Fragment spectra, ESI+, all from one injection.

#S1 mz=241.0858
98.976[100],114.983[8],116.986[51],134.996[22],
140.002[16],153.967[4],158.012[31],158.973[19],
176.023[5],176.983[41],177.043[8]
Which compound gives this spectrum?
Reads as calcium adduct ion (CaC9H17N2O3+). Estimated probability 0.76. The spectrum may be mixed. It comes off at 0.0 min. Energy setting: 30.

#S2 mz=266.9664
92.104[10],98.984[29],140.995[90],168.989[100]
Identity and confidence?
[M+H]+ of C3H8O10P2; best candidate, uncertain: 2,3-Bisphosphoglyceric acid, O=C(O)C(COP(=O)(O)O)OP(=O)(O)O. Likely class: Organic phosphonic acids and derivatives. Estimated probability 0.58. It comes off at 0.1 min. Energy setting: 30.
Peaks:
  98.984 = H4O4P+
  140.995 = C2H6O5P+
  168.989 = C3H6O6P+ loss of H3PO4
Possible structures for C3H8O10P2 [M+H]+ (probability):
  2,3-Bisphosphoglyceric acid, O=C(O)C(COP(=O)(O)O)OP(=O)(O)O, p=58%
  1,3-Bisphosphoglyceric acid, O=C(OP(=O)(O)O)C(O)COP(=O)(O)O, p=9%
  (1,2-dihydroxy-3-oxo-3-phosphonooxypropyl)phosphonic acid, O=C(OP(=O)(O)O)C(O)C(O)P(=O)(O)O, p=3%
  none of these, p=30%

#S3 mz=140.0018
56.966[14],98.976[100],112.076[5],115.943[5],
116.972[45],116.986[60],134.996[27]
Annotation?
Likely inorganic or metal-containing ion. Estimated probability 0.80. The spectrum may be mixed. It comes off at 0.0 min. Energy setting: 30.

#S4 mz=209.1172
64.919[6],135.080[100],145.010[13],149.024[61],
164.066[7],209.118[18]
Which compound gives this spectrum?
Tentative composition C12H17O3+. May be an in-source fragment. Estimated probability 0.83. It comes off at 0.2 min. Energy setting: 30.
Peaks:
  135.080 = C9H11O+ loss of C3H6O2
  209.118 = precursor

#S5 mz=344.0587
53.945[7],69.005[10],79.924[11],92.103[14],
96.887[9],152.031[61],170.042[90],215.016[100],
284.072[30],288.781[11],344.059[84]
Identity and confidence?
Composition C11H15NNaO10+; not identified further. A better scan would help confirm this. It comes off at 0.4 min. Energy setting: 30.

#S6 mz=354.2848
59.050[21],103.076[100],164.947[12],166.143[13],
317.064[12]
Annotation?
Tentative composition C17H40NO6+. Estimated probability 0.62. It comes off at 0.0 min. Energy setting: 30.
Peaks:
  59.050 = C3H7O+
  103.076 = C5H11O2+

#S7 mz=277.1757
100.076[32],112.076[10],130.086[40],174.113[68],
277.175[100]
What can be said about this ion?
Tentative composition C12H25N2O5+. Estimated probability 0.81. It comes off at 0.2 min. Energy setting: 30.
Peaks:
  100.076 = C5H10NO+
  112.076 = C6H10NO+
  130.086 = C6H12NO2+
  174.113 = C8H16NO3+
  277.175 = precursor

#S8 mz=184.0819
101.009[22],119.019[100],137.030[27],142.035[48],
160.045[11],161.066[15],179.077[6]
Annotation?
Reads as magnesium adduct ion (MgC7H14NO3+). Estimated probability 0.67. It comes off at 0.1 min. Energy setting: 30.

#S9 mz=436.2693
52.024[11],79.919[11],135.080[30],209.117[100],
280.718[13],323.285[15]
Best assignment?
Composition C24H38NO6+; not identified further. A better scan would help confirm this. It comes off at 0.0 min. Energy setting: 30.

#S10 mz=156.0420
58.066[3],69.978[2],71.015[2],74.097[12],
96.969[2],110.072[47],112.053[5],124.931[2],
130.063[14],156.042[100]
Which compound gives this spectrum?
Mass differences fit CO2 to 112.053. No formula scored well. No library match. It comes off at 0.3 min. Energy setting: 30.

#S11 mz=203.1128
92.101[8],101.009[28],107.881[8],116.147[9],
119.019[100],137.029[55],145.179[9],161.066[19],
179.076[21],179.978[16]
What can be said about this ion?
Reads as magnesium adduct ion (MgC8H19O4+). Estimated probability 0.80. It comes off at 0.2 min. Energy setting: 30.

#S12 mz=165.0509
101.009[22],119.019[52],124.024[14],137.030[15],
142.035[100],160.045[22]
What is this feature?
Reads as magnesium adduct ion (MgC6H9N2O2+). Estimated probability 0.94. It comes off at 0.0 min. Energy setting: 30.

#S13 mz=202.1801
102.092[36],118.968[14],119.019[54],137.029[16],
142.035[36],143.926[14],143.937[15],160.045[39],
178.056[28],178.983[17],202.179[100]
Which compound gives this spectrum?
Tentative composition C11H24NO2+. Much of the strong signal is not assigned to this ion. The spectrum may be mixed. It comes off at 0.1 min. Energy setting: 30.

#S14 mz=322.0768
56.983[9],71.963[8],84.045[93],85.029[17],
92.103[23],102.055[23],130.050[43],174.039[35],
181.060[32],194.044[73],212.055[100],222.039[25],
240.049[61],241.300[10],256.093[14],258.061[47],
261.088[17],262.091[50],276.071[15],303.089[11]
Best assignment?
Likely formula C11H15NO10 ([M+H]+, ion C11H16NO10+). It comes off at 0.4 min. Energy setting: 30.

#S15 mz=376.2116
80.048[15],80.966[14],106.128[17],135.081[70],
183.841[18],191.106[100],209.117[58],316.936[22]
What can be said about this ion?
Composition C21H30NO5+; not identified further. A better scan would help confirm this. It comes off at 0.0 min. Energy setting: 30.

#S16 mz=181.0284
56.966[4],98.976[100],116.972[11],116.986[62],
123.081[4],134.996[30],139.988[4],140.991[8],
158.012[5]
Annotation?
Likely inorganic or metal-containing ion. Estimated probability 0.80. It comes off at 0.2 min. Energy setting: 30.

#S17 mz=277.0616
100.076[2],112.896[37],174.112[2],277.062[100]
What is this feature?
Composition C8H18KN2O4S+; not identified further. This ion alone may not settle the call. It comes off at 0.4 min. Energy setting: 30.

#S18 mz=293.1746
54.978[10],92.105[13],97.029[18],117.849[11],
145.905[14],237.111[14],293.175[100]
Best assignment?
Tentative composition C17H25O4+. A better scan would help confirm this. It comes off at 0.2 min. Energy setting: 30.

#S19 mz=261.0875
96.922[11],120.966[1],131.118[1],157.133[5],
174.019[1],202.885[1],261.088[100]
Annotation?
Tentative composition C8H18N2NaO4S+. It comes off at 0.4 min. Energy setting: 30.

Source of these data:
Source: Homo sapiens
MS platform: Thermo Q Exactive Orbitrap
Study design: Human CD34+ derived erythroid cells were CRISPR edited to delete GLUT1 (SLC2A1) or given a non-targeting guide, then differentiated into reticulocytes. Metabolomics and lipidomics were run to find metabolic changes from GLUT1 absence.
This injection: material: cultured CD34+-derived reticulocytes; method: lipidomics, positive mode; extract: MeOH:MeCN:H2O (5:3:2)
Data set: Complete absence of GLUT1 does not impair human terminal erythroid differentiation
